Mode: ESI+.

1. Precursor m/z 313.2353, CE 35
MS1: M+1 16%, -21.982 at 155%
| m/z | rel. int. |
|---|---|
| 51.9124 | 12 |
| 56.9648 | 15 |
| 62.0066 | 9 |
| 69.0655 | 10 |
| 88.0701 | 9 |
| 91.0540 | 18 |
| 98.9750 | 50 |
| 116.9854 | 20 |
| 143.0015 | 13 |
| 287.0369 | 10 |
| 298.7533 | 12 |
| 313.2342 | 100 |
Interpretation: The ion is C16H34NaO4+. This ion alone may not settle the call. Some main peaks are unassigned, so the spectrum may be mixed. RT 11.5 min.

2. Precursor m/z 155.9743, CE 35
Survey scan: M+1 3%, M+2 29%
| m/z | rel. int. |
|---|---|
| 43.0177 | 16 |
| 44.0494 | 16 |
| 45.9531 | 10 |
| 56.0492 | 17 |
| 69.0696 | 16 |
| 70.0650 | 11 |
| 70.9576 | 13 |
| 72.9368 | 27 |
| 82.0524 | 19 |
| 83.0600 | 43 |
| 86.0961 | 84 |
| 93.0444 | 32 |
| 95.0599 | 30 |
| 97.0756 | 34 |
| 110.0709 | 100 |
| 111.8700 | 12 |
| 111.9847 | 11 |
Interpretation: Neutral losses: CO2 to 111.9847. No confident formula. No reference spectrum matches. RT 11.5 min.

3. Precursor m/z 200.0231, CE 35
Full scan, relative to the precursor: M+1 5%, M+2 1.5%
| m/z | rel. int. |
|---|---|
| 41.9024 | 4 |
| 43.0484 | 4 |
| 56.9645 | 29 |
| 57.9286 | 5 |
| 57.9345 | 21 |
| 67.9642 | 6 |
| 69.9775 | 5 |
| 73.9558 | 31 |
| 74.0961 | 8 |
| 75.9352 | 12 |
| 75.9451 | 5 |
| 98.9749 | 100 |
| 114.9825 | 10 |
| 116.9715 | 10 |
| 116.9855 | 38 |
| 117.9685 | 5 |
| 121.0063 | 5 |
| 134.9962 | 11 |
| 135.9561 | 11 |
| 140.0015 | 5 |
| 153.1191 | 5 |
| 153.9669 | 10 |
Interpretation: Likely inorganic or metal-containing ion. RT 11.5 min.

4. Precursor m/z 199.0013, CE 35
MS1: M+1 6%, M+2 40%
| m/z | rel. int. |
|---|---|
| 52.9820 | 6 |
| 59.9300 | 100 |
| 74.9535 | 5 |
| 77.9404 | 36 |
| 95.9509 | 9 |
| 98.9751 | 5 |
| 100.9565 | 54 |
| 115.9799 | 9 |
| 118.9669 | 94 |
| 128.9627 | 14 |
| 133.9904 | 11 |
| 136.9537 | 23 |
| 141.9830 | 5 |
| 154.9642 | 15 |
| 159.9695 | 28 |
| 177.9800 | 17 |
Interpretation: Likely inorganic or metal-containing ion. RT 11.5 min.

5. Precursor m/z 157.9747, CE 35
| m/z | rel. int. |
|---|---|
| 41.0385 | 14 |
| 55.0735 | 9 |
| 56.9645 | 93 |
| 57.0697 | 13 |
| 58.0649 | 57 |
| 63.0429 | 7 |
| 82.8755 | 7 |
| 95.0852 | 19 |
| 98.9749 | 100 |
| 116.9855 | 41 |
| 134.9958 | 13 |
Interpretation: Likely inorganic or metal-containing ion. The spectrum may be mixed. RT 11.5 min.

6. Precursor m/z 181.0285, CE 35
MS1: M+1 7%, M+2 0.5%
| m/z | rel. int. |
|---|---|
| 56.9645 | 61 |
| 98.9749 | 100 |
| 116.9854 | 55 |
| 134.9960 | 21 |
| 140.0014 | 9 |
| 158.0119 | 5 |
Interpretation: Likely inorganic or metal-containing ion. RT 11.5 min.

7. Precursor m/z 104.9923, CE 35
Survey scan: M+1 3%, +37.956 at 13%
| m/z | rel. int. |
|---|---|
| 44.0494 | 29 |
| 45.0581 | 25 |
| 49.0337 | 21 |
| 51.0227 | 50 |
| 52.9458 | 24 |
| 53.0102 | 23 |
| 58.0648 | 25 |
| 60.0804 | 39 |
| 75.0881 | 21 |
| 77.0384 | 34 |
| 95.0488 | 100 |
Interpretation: No confident formula. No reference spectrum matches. RT 11.5 min.

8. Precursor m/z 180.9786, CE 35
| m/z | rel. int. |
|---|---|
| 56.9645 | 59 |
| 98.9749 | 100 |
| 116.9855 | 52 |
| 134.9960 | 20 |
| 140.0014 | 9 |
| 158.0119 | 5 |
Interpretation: Probably not a sample metabolite as such: calcium adduct ion, CaC4H3N3O3+. The spectrum may be mixed. RT 11.6 min.

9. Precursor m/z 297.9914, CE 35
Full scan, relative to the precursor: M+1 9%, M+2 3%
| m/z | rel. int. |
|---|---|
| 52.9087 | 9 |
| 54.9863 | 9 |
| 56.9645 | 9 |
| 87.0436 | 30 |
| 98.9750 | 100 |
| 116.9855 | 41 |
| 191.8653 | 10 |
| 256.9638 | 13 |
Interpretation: Likely inorganic or metal-containing ion. RT 11.6 min.

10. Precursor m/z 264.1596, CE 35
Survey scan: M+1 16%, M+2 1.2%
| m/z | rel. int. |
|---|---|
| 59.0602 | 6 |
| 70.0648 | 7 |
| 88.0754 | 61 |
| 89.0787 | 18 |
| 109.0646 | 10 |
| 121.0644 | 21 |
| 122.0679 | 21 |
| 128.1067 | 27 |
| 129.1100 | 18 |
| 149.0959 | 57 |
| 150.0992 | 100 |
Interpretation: Ion C15H22NO3+, likely [M+H]+ of C15H21NO3; structure open. RT 11.6 min.
Peaks:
  70.0648 C4H8N+ loss of C11H14O3
  88.0754 C4H10NO+ loss of C11H12O2
  109.0646 C7H9O+ loss of C8H13NO2
  121.0644 C8H9O+ loss of C7H13NO2
  128.1067 C7H14NO+ loss of C8H8O2
  149.0959 C10H13O+ loss of C5H9NO2
Structure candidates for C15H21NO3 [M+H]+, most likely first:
  27% 1-(4-methoxyphenyl)-2-methyl-2-morpholin-4-ylpropan-1-one, COc1ccc(C(=O)C(C)(C)N2CCOCC2)cc1
  5% 1-(3-methoxyphenyl)-2-methyl-2-morpholin-4-ylpropan-1-one, COc1cccc(C(=O)C(C)(C)N2CCOCC2)c1
  4% 2-(4-methoxyphenyl)-2-methyl-1-morpholin-4-ylpropan-1-one, COc1ccc(C(C)(C)C(=O)N2CCOCC2)cc1
  64% not listed

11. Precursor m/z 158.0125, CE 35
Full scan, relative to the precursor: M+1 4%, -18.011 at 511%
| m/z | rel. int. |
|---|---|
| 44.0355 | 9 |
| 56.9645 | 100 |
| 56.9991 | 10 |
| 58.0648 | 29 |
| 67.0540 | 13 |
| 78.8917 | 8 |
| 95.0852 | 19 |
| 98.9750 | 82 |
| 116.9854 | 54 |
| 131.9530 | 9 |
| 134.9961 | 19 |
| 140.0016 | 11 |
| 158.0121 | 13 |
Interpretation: Likely inorganic or metal-containing ion. RT 11.6 min.

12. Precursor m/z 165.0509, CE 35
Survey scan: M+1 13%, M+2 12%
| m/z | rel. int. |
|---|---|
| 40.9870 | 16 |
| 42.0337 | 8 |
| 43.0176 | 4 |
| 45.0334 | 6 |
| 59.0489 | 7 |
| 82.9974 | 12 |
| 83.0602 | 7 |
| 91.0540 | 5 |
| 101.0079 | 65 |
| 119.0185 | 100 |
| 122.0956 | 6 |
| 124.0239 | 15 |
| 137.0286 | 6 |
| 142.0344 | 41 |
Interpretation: Probably not a sample metabolite as such: magnesium adduct ion, MgC6H9N2O2+. RT 11.6 min.

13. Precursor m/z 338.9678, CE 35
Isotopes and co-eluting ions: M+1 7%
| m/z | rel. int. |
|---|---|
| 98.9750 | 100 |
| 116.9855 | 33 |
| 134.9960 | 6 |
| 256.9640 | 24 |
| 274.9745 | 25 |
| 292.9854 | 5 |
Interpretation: Likely inorganic or metal-containing ion. RT 11.6 min.

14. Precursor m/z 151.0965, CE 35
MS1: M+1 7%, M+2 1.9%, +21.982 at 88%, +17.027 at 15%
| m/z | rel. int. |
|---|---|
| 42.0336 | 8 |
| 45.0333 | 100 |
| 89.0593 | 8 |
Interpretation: [M+H]+ of C6H14O4, probably Triethylene glycol, OCCOCCOCCO. RT 11.6 min.
Peaks:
  45.0333 C2H5O+ loss of C4H10O3
  89.0593 C4H9O2+ loss of C2H6O2
Structure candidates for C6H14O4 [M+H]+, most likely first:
  77% Triethylene glycol, OCCOCCOCCO
  23% not listed

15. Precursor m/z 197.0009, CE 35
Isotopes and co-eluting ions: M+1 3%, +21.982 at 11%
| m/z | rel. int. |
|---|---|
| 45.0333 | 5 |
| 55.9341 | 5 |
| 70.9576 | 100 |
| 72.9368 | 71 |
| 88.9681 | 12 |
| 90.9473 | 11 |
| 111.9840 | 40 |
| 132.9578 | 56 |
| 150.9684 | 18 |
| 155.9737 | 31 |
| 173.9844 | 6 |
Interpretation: Likely inorganic or metal-containing ion. RT 11.6 min.

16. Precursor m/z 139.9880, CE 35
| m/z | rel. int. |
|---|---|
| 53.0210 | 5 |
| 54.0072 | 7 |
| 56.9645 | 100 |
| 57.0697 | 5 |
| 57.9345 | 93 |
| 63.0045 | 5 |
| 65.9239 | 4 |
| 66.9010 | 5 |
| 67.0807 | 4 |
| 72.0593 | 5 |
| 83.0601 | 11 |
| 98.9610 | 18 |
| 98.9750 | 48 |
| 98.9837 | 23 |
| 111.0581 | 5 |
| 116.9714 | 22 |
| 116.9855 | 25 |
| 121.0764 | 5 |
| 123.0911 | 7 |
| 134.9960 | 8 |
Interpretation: Likely inorganic or metal-containing ion. The spectrum may be mixed. RT 11.6 min.

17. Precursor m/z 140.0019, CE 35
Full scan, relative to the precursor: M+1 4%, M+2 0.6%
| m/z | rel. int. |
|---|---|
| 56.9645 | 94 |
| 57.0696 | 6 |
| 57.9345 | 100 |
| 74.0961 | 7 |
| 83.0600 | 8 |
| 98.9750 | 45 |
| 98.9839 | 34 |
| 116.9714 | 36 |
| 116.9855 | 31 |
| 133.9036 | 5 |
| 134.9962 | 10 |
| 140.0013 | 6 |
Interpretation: Likely inorganic or metal-containing ion. RT 11.6 min.

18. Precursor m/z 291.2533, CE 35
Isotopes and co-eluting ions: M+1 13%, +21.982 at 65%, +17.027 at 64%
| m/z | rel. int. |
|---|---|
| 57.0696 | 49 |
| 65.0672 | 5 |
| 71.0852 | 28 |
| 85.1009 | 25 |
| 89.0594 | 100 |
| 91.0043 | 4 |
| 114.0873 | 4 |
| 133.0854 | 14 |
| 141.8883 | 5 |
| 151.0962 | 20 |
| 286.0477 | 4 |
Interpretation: [M+H]+ of C16H34O4; probably 2-[2-(2-decoxyethoxy)ethoxy]ethanol, CCCCCCCCCCOCCOCCOCCO or a near isomer. RT 11.6 min.
Peaks:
  57.0696 C4H9+
  71.0852 C5H11+
  85.1009 C6H13+
  151.0962 C6H15O4+ loss of C10H20
Structure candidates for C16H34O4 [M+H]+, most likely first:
  72% 2-[2-(2-decoxyethoxy)ethoxy]ethanol, CCCCCCCCCCOCCOCCOCCO
  28% not listed

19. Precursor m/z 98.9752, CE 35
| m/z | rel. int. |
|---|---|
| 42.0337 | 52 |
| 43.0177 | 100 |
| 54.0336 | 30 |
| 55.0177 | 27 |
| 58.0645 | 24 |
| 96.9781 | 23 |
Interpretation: No confident formula. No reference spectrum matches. RT 11.6 min.

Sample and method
Source: Homo sapiens
Mass spectrometer: Thermo Orbitrap Fusion Lumos Tribrid
Study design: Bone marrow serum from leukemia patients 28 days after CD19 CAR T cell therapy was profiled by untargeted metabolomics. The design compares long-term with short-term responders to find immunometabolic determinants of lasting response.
Material: bone marrow serum
Clinical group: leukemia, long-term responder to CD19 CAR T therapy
Treatment: CD19 CAR T cell therapy
Time: day 28 after CAR T infusion
Method: HILIC positive
Data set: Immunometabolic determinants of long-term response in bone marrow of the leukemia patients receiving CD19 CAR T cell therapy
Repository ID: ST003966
